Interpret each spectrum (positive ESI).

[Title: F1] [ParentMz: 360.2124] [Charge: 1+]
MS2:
pic 343.186 / 5 <C16H27N2O6+ (NH3 lost)>
pic 325.175 / 20 <C16H25N2O5+ (H2O + NH3 lost)>
pic 307.164 / 26 <C16H23N2O4+ (2 H2O + NH3 lost)>
pic 247.129 / 8 <C10H19N2O5+>
pic 231.097 / 5 <C9H15N2O5+>
pic 227.175 / 13 <C12H23N2O2+>
pic 218.139 / 7 <C10H20NO4+>
pic 203.103 / 6 <C8H15N2O4+>
pic 200.184 / 4
pic 200.128 / 28 <C10H18NO3+>
pic 199.181 / 30 <C11H23N2O+>
pic 164.107 / 10 <C10H14NO+>
pic 116.071 / 6 <C5H10NO2+>
pic 102.091 / 6 <C5H12NO+>
pic 87.100 / 6
pic 86.096 / 100 <C5H12N+>
pic 72.081 / 4
pic 70.065 / 9 <C4H8N+>
Result: Tentatively Leu-Leu-Asp, CC(C)CC(N)C(=O)NC(CC(C)C)C(=O)NC(CC(=O)O)C(=O)O or a related isomer (C16H29N3O6, [M+H]+). Confidence 0.51. tR 1.4 min.
Structure candidates for C16H29N3O6 [M+H]+, most likely first: Leu-Leu-Asp, CC(C)CC(N)C(=O)NC(CC(C)C)C(=O)NC(CC(=O)O)C(=O)O 0.30 | Leu-Ile-Asp, CCC(C)C(NC(=O)C(N)CC(C)C)C(=O)NC(CC(=O)O)C(=O)O 0.07 | Ile-Leu-Asp, CCC(C)C(N)C(=O)NC(CC(C)C)C(=O)NC(CC(=O)O)C(=O)O 0.05 | Ile-Ile-Asp, CCC(C)C(N)C(=O)NC(C(=O)NC(CC(=O)O)C(=O)O)C(C)CC 0.05 | none of these 0.53

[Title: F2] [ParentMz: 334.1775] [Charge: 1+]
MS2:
pic 245.131 / 22 <C11H21N2O2S+ (C3H7NO2 lost)>
pic 221.092 / 37
pic 218.140 / 13
pic 217.137 / 100 <C10H21N2OS+>
pic 175.087 / 23 <C10H11N2O+>
pic 173.130 / 16
pic 172.115 / 43 <C9H18NS+>
pic 130.065 / 9 <C9H8N+>
pic 116.072 / 10
pic 110.071 / 17 <C5H8N3+>
pic 104.053 / 40 <C4H10NS+>
pic 102.055 / 9 <C4H8NO2+>
pic 86.096 / 92 <C5H12N+>
pic 84.081 / 15 <C5H10N+>
pic 74.060 / 13 <C3H8NO+>
pic 72.081 / 21 <C4H10N+>
pic 70.065 / 39 <C4H8N+>
pic 56.050 / 12 <C3H6N+>
Result: Ion C14H28N3O4S+, likely [M+H]+ of C14H27N3O4S; structure open. Confidence 0.77. tR 1.4 min.

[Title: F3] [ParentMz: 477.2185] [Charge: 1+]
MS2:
pic 346.124 / 26 <C13H20N3O8+>
pic 243.134 / 81 <C11H19N2O4+>
pic 231.098 / 20 <C9H15N2O5+>
pic 219.137 / 19 <C14H19O2+>
pic 217.082 / 100 <C8H13N2O5+>
pic 197.128 / 56 <C10H17N2O2+>
pic 189.087 / 94 <C7H13N2O4+>
pic 173.129 / 26 <C8H17N2O2+>
pic 171.077 / 27 <C7H11N2O3+>
pic 159.094 / 22
pic 154.050 / 29 <C7H8NO3+>
pic 132.102 / 46 <C6H14NO2+>
pic 126.055 / 29 <C6H8NO2+>
pic 102.055 / 46 <C4H8NO2+>
pic 86.096 / 74 <C5H12N+>
pic 84.044 / 42 <C4H6NO+>
pic 70.065 / 30 <C4H8N+>
pic 60.045 / 40 <C2H6NO+>
Result: Tentative composition C19H33N4O10+. Confidence 0.65. tR 1.3 min.

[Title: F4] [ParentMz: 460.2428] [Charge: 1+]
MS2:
pic 243.138 / 7 <C16H19O2+>
pic 231.170 / 20 <C11H23N2O3+>
pic 231.097 / 11 <C9H15N2O5+>
pic 229.155 / 19 <C11H21N2O3+>
pic 228.134 / 8 <C10H18N3O3+>
pic 213.090 / 6 <C14H13O2+>
pic 200.106 / 8
pic 185.168 / 8
pic 173.095 / 6
pic 166.053 / 6
pic 147.076 / 6 <C5H11N2O3+>
pic 132.103 / 7
pic 116.071 / 20 <C5H10NO2+>
pic 102.055 / 10 <C4H8NO2+>
pic 86.096 / 100 <C5H12N+>
pic 84.044 / 10 <C4H6NO+>
pic 72.081 / 53 <C4H10N+>
pic 70.065 / 16 <C4H8N+>
Result: Tentative composition C19H34N5O8+. This scan alone may not settle the call. Confidence 0.66. tR 1.2 min.

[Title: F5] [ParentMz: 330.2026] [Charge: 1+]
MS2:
pic 330.202 / 18 <precursor>
pic 250.143 / 17 <C14H20NO3+ (CH8N2O2 lost)>
pic 229.155 / 45 <C11H21N2O3+>
pic 215.103 / 17 <C9H15N2O4+>
pic 199.181 / 30 <C11H23N2O+>
pic 199.108 / 17 <C9H15N2O3+>
pic 187.144 / 12 <C9H19N2O2+>
pic 187.108 / 18 <C8H15N2O3+>
pic 171.113 / 17 <C8H15N2O2+>
pic 129.102 / 17 <C6H13N2O+>
pic 118.086 / 12 <C5H12NO2+>
pic 116.071 / 27 <C5H10NO2+>
pic 110.071 / 16 <C5H8N3+>
pic 86.096 / 100 <C5H12N+>
pic 84.081 / 13 <C5H10N+>
pic 74.060 / 13 <C3H8NO+>
pic 72.081 / 64 <C4H10N+>
pic 70.065 / 80 <C4H8N+>
Result: Ion C15H28N3O5+, likely [M+H]+ of C15H27N3O5; structure open. Confidence 0.84. tR 1.3 min.

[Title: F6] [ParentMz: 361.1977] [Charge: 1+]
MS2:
pic 325.175 / 30 <C16H25N2O5+ (2 H2O lost)>
pic 309.180 / 45
pic 308.167 / 10
pic 307.164 / 45 <C16H23N2O4+ (3 H2O lost)>
pic 231.097 / 18 <C9H15N2O5+>
pic 227.175 / 11 <C12H23N2O2+>
pic 218.139 / 12 <C10H20NO4+>
pic 203.103 / 22 <C8H15N2O4+>
pic 200.128 / 52 <C10H18NO3+>
pic 199.181 / 25 <C11H23N2O+>
pic 166.123 / 9 <C10H16NO+>
pic 164.107 / 24 <C10H14NO+>
pic 150.092 / 12 <C9H12NO+>
pic 116.071 / 12 <C5H10NO2+>
pic 87.100 / 10
pic 86.096 / 100 <C5H12N+>
pic 72.081 / 10 <C4H10N+>
pic 70.065 / 13 <C4H8N+>
Result: Ion C16H29N2O7+, likely [M+H]+ of C16H28N2O7; structure open. Likely class: Carboxylic acids and derivatives. Confidence 0.86. tR 1.3 min.

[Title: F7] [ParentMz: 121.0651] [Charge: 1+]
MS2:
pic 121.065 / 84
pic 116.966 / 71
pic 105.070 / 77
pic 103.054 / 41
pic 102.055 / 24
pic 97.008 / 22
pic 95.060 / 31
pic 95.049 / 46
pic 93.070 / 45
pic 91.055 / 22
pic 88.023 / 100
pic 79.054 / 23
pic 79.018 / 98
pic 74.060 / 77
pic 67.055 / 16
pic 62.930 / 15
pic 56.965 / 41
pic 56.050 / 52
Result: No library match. Formula: undetermined. Losses from the precursor: H2O to 103.054, CO to 93.070, C2H2O to 79.054, C3H6 to 79.018. Small ions: 105.070 C8H9+, 103.054 C8H7+, 93.070 C7H9+, 91.055 C7H7+, 79.054 C6H7+, 79.018 C5H3O+, 67.055 C5H7+. Often a marker: 91.055 (benzyl or tropylium); isomers are possible. tR 1.2 min.

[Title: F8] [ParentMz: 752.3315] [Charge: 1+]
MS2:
pic 615.262 / 19
pic 346.124 / 24
pic 328.113 / 32
pic 310.102 / 22
pic 286.103 / 46 <C11H16N3O6+>
pic 259.092 / 31 <C10H15N2O6+>
pic 241.082 / 31
pic 217.082 / 36 <C8H13N2O5+>
pic 199.071 / 50 <C8H11N2O4+>
pic 175.071 / 28 <C6H11N2O4+>
pic 173.129 / 29 <C8H17N2O2+>
pic 157.061 / 40 <C6H9N2O3+>
pic 147.077 / 23 <C5H11N2O3+>
pic 129.066 / 20 <C5H9N2O2+>
pic 102.055 / 100 <C4H8NO2+>
pic 86.096 / 66 <C5H12N+>
pic 84.044 / 30 <C4H6NO+>
pic 60.045 / 26 <C2H6NO+>
Result: Tentative composition C29H50N7O16+. Confidence 0.62. tR 1.3 min.

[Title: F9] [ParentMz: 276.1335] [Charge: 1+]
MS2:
pic 260.110 / 13
pic 259.107 / 65 <C14H15N2O3+ (NH3 lost)>
pic 170.060 / 20 <C11H8NO+>
pic 160.095 / 13
pic 159.092 / 100 <C10H11N2+>
pic 145.084 / 7
pic 144.081 / 52 <C10H10N+>
pic 132.081 / 28 <C9H10N+>
pic 130.065 / 20 <C9H8N+>
pic 120.081 / 6 <C8H10N+>
pic 114.066 / 16 <C4H8N3O+>
pic 110.071 / 5 <C5H8N3+>
pic 88.039 / 10 <C3H6NO2+>
pic 86.096 / 13 <C5H12N+>
pic 84.081 / 6 <C5H10N+>
pic 72.081 / 7 <C4H10N+>
pic 70.065 / 13 <C4H8N+>
pic 60.045 / 5 <C2H6NO+>
Result: Tentatively tryptophylalanine, CC(NC(=O)C(N)Cc1c[nH]c2ccccc12)C(=O)O or a related isomer (C14H17N3O3, [M+H]+). Likely class: Carboxylic acids and derivatives. Confidence 0.63. tR 1.3 min.
Structure candidates for C14H17N3O3 [M+H]+, most likely first: tryptophylalanine, CC(NC(=O)C(N)Cc1c[nH]c2ccccc12)C(=O)O 0.63 | Alanyl-tryptophan, CC(N)C(=O)NC(Cc1c[nH]c2ccccc12)C(=O)O 0.04 | none of these 0.33

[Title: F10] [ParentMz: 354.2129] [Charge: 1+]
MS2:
pic 354.213 / 100 <precursor>
pic 337.188 / 11 <C16H25N4O4+ (NH3 lost)>
pic 294.180 / 38 <C15H24N3O3+ (CH4N2O lost)>
pic 248.175 / 17 <C14H22N3O+>
pic 222.168 / 15
pic 221.165 / 79 <C13H21N2O+>
pic 156.138 / 17 <C9H18NO+>
pic 156.077 / 87 <C6H10N3O2+>
pic 139.112 / 25 <C9H15O+>
pic 138.128 / 11 <C9H16N+>
pic 120.082 / 19
pic 116.071 / 16 <C5H10NO2+>
pic 110.071 / 57 <C5H8N3+>
pic 86.096 / 24 <C5H12N+>
pic 84.081 / 13 <C5H10N+>
pic 84.045 / 11 <C4H6NO+>
pic 72.081 / 14 <C4H10N+>
pic 70.065 / 33 <C4H8N+>
Result: Ion C16H28N5O4+, likely [M+H]+ of C16H27N5O4; structure open. Confidence 0.71. tR 1.3 min.

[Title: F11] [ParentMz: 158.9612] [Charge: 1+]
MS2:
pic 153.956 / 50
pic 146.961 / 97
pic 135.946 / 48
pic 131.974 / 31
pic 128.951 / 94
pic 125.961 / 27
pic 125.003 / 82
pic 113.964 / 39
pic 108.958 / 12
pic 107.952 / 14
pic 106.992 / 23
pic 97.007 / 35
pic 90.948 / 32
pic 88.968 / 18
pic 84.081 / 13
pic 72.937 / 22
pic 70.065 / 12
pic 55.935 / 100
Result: Likely inorganic or metal-containing ion. Confidence 0.80. tR 1.4 min.

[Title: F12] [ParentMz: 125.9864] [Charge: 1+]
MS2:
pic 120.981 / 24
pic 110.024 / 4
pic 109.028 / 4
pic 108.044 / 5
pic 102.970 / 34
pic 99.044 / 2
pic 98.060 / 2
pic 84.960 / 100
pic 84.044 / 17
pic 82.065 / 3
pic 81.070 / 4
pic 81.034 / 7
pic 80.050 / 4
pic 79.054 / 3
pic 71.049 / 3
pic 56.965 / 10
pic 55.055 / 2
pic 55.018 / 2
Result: Likely calcium adduct ion: CaC3H4NO2+. Confidence 0.65. tR 1.2 min.

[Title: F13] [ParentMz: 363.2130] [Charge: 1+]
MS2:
pic 345.202 / 6 <C16H29N2O6+ (H2O lost)>
pic 327.190 / 11 <C16H27N2O5+ (2 H2O lost)>
pic 310.183 / 22
pic 309.180 / 100 <C16H25N2O4+ (3 H2O lost)>
pic 263.175 / 12 <C15H23N2O2+>
pic 245.153 / 6
pic 203.103 / 8 <C8H15N2O4+>
pic 200.128 / 11 <C10H18NO3+>
pic 186.113 / 22 <C9H16NO3+>
pic 164.107 / 16 <C10H14NO+>
pic 152.107 / 13 <C9H14NO+>
pic 150.091 / 31 <C9H12NO+>
pic 132.102 / 6 <C6H14NO2+>
pic 86.096 / 21 <C5H12N+>
pic 86.060 / 7 <C4H8NO+>
pic 84.081 / 8 <C5H10N+>
pic 72.081 / 16 <C4H10N+>
pic 70.065 / 10 <C4H8N+>
Result: Ion C16H31N2O7+, likely [M+H]+ of C16H30N2O7; structure open. Confidence 0.85. tR 1.3 min.

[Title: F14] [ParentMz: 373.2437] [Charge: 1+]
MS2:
pic 260.160 / 7 <C11H22N3O4+>
pic 227.175 / 12 <C12H23N2O2+>
pic 203.103 / 5 <C8H15N2O4+>
pic 199.181 / 33 <C11H23N2O+>
pic 189.126 / 5
pic 147.077 / 66 <C5H11N2O3+>
pic 143.118 / 4 <C7H15N2O+>
pic 132.102 / 4 <C6H14NO2+>
pic 130.050 / 32 <C5H8NO3+>
pic 116.071 / 6 <C5H10NO2+>
pic 110.071 / 4 <C5H8N3+>
pic 101.071 / 6 <C4H9N2O+>
pic 87.100 / 5
pic 86.096 / 100 <C5H12N+>
pic 84.081 / 6 <C5H10N+>
pic 84.044 / 9 <C4H6NO+>
pic 72.081 / 10 <C4H10N+>
pic 70.065 / 16 <C4H8N+>
Result: Tentatively Ile-Ile-Gln, CCC(C)C(N)C(=O)NC(C(=O)NC(CCC(N)=O)C(=O)O)C(C)CC or a related isomer (C17H32N4O5, [M+H]+). Likely class: Polypeptides. Confidence 0.52. tR 1.3 min.
Structure candidates for C17H32N4O5 [M+H]+, most likely first: Ile-Ile-Gln, CCC(C)C(N)C(=O)NC(C(=O)NC(CCC(N)=O)C(=O)O)C(C)CC 0.12 | Ile-Leu-Gln, CCC(C)C(N)C(=O)NC(CC(C)C)C(=O)NC(CCC(N)=O)C(=O)O 0.04 | Leu-Leu-Gln, CC(C)CC(N)C(=O)NC(CC(C)C)C(=O)NC(CCC(N)=O)C(=O)O 0.03 | none of these 0.81

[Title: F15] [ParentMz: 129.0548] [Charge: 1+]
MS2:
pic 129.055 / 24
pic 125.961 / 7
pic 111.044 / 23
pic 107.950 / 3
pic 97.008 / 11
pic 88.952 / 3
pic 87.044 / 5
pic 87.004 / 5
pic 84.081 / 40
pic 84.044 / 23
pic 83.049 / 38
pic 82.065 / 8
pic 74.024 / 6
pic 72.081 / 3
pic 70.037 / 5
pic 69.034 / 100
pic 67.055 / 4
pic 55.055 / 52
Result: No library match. Formula: undetermined. Losses from the precursor: H2O to 111.044, CH2O2 to 83.049, C2H4O2 to 69.034, C2H2O3 to 55.055. Small ions: 84.044 C4H6NO+, 74.024 C2H4NO2+, 55.055 C4H7+. Often a marker: 84.044 (glutamate or glutamine fragment); isomers are possible. tR 1.2 min.

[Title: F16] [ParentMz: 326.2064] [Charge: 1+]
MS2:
pic 282.180 / 11 <C14H24N3O3+ (C2H4O lost)>
pic 214.127 / 12
pic 213.123 / 100 <C10H17N2O3+>
pic 211.144 / 37 <C11H19N2O2+>
pic 183.149 / 34 <C10H19N2O+>
pic 156.079 / 8
pic 132.103 / 6 <C6H14NO2+>
pic 126.055 / 6 <C6H8NO2+>
pic 116.071 / 24 <C5H10NO2+>
pic 110.071 / 19 <C5H8N3+>
pic 102.055 / 6 <C4H8NO2+>
pic 98.061 / 6
pic 86.096 / 46 <C5H12N+>
pic 84.081 / 8 <C5H10N+>
pic 84.045 / 9 <C4H6NO+>
pic 72.081 / 8 <C4H10N+>
pic 70.065 / 96 <C4H8N+>
pic 60.045 / 8 <C2H6NO+>
Result: Tentatively Ile-Pro-Pro, CCC(C)C(N)C(=O)N1CCCC1C(=O)N1CCCC1C(=O)O or a related isomer (C16H27N3O4, [M+H]+). Likely class: Polypeptides. Confidence 0.55. tR 1.3 min.
Structure candidates for C16H27N3O4 [M+H]+, most likely first: Ile-Pro-Pro, CCC(C)C(N)C(=O)N1CCCC1C(=O)N1CCCC1C(=O)O 0.55 | Leu-Pro-Pro, CC(C)CC(N)C(=O)N1CCCC1C(=O)N1CCCC1C(=O)O 0.13 | none of these 0.32

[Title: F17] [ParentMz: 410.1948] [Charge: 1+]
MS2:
pic 277.154 / 9 <C15H21N2O3+>
pic 250.163 / 8
pic 249.159 / 44 <C14H21N2O2+>
pic 247.132 / 7 <C15H19O3+>
pic 213.123 / 34 <C10H17N2O3+>
pic 201.127 / 6 <C14H17O+>
pic 137.080 / 11
pic 136.076 / 100 <C8H10NO+>
pic 129.104 / 5
pic 120.081 / 18 <C8H10N+>
pic 116.072 / 10
pic 110.071 / 13 <C5H8N3+>
pic 86.096 / 59 <C5H12N+>
pic 84.081 / 8 <C5H10N+>
pic 84.044 / 10 <C4H6NO+>
pic 74.061 / 6 <C3H8NO+>
pic 72.081 / 28 <C4H10N+>
pic 70.065 / 36 <C4H8N+>
Result: Tentative composition C19H28N3O7+. This scan alone may not settle the call. Confidence 0.68. tR 1.4 min.
Structure candidates for C19H27N3O7 [M+H]+, most likely first: Val-Glu-Tyr, CC(C)C(N)C(=O)NC(CCC(=O)O)C(=O)NC(Cc1ccc(O)cc1)C(=O)O 0.10 | Glu-Val-Tyr, CC(C)C(NC(=O)C(N)CCC(=O)O)C(=O)NC(Cc1ccc(O)cc1)C(=O)O 0.05 | none of these 0.85

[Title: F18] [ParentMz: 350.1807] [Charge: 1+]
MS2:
pic 350.181 / 100 <precursor>
pic 290.159 / 14 <C13H24NO6+ (C2H4O2 lost)>
pic 263.102 / 5
pic 249.159 / 11
pic 235.107 / 7
pic 234.123 / 6
pic 232.155 / 5 <C11H22NO4+>
pic 217.097 / 6
pic 190.144 / 4 <C9H20NO3+>
pic 143.118 / 4
pic 136.076 / 26 <C8H10NO+>
pic 120.081 / 52 <C8H10N+>
pic 111.044 / 6 <C6H7O2+>
pic 86.096 / 18 <C5H12N+>
pic 84.081 / 4 <C5H10N+>
pic 74.060 / 4 <C3H8NO+>
pic 72.081 / 9 <C4H10N+>
pic 70.065 / 9 <C4H8N+>
Result: Tentative composition C15H28NO8+. Confidence 0.81. tR 1.2 min.

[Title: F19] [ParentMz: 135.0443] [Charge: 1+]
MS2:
pic 135.044 / 50 <precursor>
pic 132.026 / 31
pic 123.020 / 41
pic 120.026 / 19
pic 119.049 / 15
pic 118.066 / 8
pic 111.020 / 29
pic 109.066 / 10
pic 107.087 / 9
pic 107.049 / 83 <C7H7O+ (CO lost)>
pic 95.049 / 22
pic 91.054 / 43 <C7H7+ (CO2 lost)>
pic 88.039 / 24
pic 86.097 / 8
pic 81.070 / 14
pic 79.054 / 100 <C6H7+ (C2O2 lost)>
pic 74.024 / 31
pic 56.965 / 29
Result: Ion C8H7O2+, likely [M+H]+ of C8H6O2; structure open. Confidence 0.77. tR 1.2 min.
Structure candidates for C8H6O2 [M+H]+, most likely first: 4-(oxiran-2-ylidene)cyclohexa-2,5-dien-1-one, O=C1C=CC(=C2CO2)C=C1 0.05 | Phthalide, O=C1OCc2ccccc21 0.04 | 4H-1-benzofuran-5-one, O=C1C=Cc2occc2C1 0.03 | none of these 0.88

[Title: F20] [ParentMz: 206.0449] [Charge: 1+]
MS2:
pic 206.045 / 100 <precursor>
pic 189.074 / 10
pic 188.071 / 28
pic 179.053 / 12
pic 178.050 / 100 <C9H8NO3+ (CO lost)>
pic 171.065 / 1
pic 170.060 / 1
pic 159.091 / 3
pic 147.063 / 6
pic 146.060 / 23
pic 145.084 / 1
pic 144.081 / 4
pic 132.081 / 1
pic 132.044 / 3
pic 129.055 / 3
pic 118.065 / 3
pic 70.065 / 1
Result: Likely xanthurenic acid, O=C(O)c1cc(O)c2cccc(O)c2n1 (C10H7NO4, [M+H]+). Likely class: Quinolines and derivatives. Confidence 0.75. tR 1.3 min.
Structure candidates for C10H7NO4 [M+H]+, most likely first: xanthurenic acid, O=C(O)c1cc(O)c2cccc(O)c2n1 0.75 | none of these 0.25

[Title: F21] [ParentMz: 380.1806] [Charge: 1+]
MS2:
pic 281.113 / 7 <C13H17N2O5+ (C5H9NO lost)>
pic 247.144 / 11 <C14H19N2O2+>
pic 223.108 / 15 <C11H15N2O3+>
pic 220.152 / 8
pic 219.149 / 35 <C13H19N2O+>
pic 177.102 / 17 <C10H13N2O+>
pic 166.086 / 16 <C9H12NO2+>
pic 159.076 / 11 <C6H11N2O3+>
pic 136.076 / 9 <C8H10NO+>
pic 131.082 / 7 <C5H11N2O2+>
pic 121.084 / 8
pic 120.081 / 100 <C8H10N+>
pic 110.071 / 6 <C5H8N3+>
pic 86.096 / 13 <C5H12N+>
pic 84.081 / 6 <C5H10N+>
pic 84.044 / 6 <C4H6NO+>
pic 72.081 / 37 <C4H10N+>
pic 70.065 / 16 <C4H8N+>
Result: Tentatively Val-Phe-Asp, CC(C)C(N)C(=O)NC(Cc1ccccc1)C(=O)NC(CC(=O)O)C(=O)O or a related isomer (C18H25N3O6, [M+H]+). Likely class: Polypeptides. Confidence 0.59. tR 1.4 min.
Structure candidates for C18H25N3O6 [M+H]+, most likely first: Val-Phe-Asp, CC(C)C(N)C(=O)NC(Cc1ccccc1)C(=O)NC(CC(=O)O)C(=O)O 0.59 | none of these 0.41

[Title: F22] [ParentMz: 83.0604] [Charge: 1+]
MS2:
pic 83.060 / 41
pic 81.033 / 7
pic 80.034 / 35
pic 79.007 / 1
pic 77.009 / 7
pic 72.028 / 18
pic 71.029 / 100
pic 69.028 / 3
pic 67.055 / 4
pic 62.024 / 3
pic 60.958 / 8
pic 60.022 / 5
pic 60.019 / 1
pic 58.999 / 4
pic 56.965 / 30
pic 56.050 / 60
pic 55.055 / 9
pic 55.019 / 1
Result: Tentative composition C4H7N2+. The call may need more than this one scan. Much of the strong signal is not assigned to this ion. tR 1.3 min.

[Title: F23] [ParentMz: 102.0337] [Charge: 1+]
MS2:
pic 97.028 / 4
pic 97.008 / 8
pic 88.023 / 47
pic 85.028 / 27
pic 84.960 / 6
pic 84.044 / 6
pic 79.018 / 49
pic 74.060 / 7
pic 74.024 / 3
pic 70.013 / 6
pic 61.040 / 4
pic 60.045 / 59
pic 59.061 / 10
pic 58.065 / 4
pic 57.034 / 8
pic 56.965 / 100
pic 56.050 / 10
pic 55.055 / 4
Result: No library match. Formula: undetermined. tR 1.2 min.

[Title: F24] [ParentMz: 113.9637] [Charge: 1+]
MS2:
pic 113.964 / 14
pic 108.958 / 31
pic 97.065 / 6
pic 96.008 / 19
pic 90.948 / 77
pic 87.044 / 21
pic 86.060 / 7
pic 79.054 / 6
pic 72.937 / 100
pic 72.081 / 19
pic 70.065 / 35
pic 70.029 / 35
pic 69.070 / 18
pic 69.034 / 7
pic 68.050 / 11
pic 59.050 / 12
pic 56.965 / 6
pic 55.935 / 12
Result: Likely iron adduct ion: FeC2H4NO+. Confidence 0.97. tR 1.2 min.

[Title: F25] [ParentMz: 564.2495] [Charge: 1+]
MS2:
pic 433.158 / 26 <C16H25N4O10+>
pic 286.103 / 24 <C11H16N3O6+>
pic 259.092 / 23 <C10H15N2O6+>
pic 243.138 / 31 <C16H19O2+>
pic 217.082 / 67 <C8H13N2O5+>
pic 199.071 / 27 <C8H11N2O4+>
pic 197.129 / 26 <C10H17N2O2+>
pic 189.087 / 64 <C7H13N2O4+>
pic 171.076 / 23 <C7H11N2O3+>
pic 157.061 / 25 <C6H9N2O3+>
pic 147.077 / 22 <C5H11N2O3+>
pic 132.102 / 62 <C6H14NO2+>
pic 129.066 / 22 <C5H9N2O2+>
pic 102.055 / 100 <C4H8NO2+>
pic 86.096 / 57 <C5H12N+>
pic 84.044 / 41 <C4H6NO+>
pic 70.065 / 27 <C4H8N+>
pic 60.045 / 25 <C2H6NO+>
Result: Ion C22H38N5O12+, likely [M+H]+ of C22H37N5O12; structure open. Confidence 0.87. tR 1.4 min.

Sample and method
Source: Mus musculus
Acquired on: Q-Exactive
Preparation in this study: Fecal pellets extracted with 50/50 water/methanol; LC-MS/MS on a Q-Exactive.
Treatment: room air control
Material: feces
Setting: On counter
Cage: 7
Genotype: LDLR knockout
Medium: high-fat diet
Time: collection 11
Extract: 50/50 water/methanol
Dose: 6 weeks
Latitude and longitude as deposited: 32.84 N, 117.26 W
Project: Mouse Fecal Metabolites
